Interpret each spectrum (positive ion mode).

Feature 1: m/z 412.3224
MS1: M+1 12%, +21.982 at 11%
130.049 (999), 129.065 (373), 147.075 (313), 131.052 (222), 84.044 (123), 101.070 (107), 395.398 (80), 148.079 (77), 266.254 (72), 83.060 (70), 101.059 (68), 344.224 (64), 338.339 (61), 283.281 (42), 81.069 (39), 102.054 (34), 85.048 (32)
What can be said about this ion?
Ion formula C27H42NO2+; adduct and structure open. May be an in-source fragment. Some main peaks are unassigned, so the spectrum may be mixed. Retention 4.0 min. CE 27.

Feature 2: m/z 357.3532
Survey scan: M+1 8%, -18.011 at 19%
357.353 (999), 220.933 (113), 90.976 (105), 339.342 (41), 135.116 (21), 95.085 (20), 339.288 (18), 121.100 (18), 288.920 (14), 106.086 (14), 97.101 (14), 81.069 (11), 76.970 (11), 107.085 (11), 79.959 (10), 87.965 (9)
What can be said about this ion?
Ion formula probably C22H46NO2+. What was isolated is the M+1 isotope of that ion. Retention 4.0 min. CE 27.

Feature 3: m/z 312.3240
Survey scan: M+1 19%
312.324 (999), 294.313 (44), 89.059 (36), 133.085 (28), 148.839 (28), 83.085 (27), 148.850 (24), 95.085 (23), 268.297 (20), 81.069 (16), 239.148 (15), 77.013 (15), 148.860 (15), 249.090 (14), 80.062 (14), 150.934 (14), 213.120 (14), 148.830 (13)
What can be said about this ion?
Ion formula probably C20H42NO+. Retention 4.0 min. CE 27.

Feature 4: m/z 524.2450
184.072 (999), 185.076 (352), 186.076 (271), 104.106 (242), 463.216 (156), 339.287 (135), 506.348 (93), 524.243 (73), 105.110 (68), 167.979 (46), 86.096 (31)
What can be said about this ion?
By mass alone: 104.106 C5H14NO+. Often a marker: 104.106 (choline); isomers are possible. Ranked ion formulas (unconfirmed): C24H39NNaO10+ (84% of fragment height). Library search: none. The spectrum may be mixed. Retention 4.0 min. CE 27.

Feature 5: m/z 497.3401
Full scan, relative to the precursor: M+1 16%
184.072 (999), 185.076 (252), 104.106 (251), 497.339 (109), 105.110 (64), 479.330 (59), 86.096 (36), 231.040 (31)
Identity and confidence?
Ion formula C24H51NO7P+; adduct and structure open. What was isolated is the M+1 isotope of that ion. Confidence 0.94. Retention 4.0 min. CE 27.

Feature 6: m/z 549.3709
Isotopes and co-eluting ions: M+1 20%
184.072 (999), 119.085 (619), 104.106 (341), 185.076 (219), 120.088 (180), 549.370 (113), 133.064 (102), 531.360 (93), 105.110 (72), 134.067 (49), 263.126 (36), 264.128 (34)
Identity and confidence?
A weak lead: LPC 20:2, C28H54NO7P, [M+H]+. What was isolated is the M+1 isotope of that ion. Confidence 0.66. Retention 4.0 min. CE 27.

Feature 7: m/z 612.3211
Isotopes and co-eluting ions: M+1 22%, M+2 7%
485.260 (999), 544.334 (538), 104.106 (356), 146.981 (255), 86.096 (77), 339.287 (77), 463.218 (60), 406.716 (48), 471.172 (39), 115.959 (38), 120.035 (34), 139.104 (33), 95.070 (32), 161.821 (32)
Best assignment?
Ranked ion formulas (unconfirmed): C27H50NO14+ (77% of fragment height). If C27H50NO14+: main product ions: 485.260 C21H41O12+, 463.218 C21H35O11+, 339.287 C21H39O3+. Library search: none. Retention 4.0 min. CE 27.

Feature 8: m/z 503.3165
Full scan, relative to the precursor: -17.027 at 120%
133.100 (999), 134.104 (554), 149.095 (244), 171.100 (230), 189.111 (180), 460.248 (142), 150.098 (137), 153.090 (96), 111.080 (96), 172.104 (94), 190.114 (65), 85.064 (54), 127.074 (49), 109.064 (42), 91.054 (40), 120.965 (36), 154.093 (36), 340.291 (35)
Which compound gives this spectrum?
Likely CCCc1ccc(C2OC(C(O)CO)C3OC(c4ccc(CCC)cc4)OC(CCC)C3O2)cc1 (C29H40O6, [M+NH4]+). Class: Benzene and substituted derivatives. What was isolated is the M+1 isotope of that ion. Confidence 0.75. Retention 4.0 min. CE 27.

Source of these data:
Species: Helicoverpa armigera
Mass spectrometer: Thermo Fusion Tribrid Orbitrap
Treatment: artificial diet (control)
Time: mid response (12-24 h)
Material: whole larvae
Medium: artificial diet
Method: positive mode
Run details: sample source: Mid
Data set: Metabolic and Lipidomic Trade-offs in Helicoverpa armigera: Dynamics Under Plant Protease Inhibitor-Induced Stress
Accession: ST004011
